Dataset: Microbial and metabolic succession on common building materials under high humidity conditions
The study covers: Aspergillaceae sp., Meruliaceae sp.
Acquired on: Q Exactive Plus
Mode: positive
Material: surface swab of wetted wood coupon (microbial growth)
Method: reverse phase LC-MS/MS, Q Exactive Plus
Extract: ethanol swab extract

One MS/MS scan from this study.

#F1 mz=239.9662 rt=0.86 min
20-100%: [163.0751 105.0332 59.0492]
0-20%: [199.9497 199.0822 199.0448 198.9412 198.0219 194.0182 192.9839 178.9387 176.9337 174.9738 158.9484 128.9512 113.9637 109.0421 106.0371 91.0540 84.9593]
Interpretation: Likely inorganic or metal-containing ion. This scan alone may not settle the call.
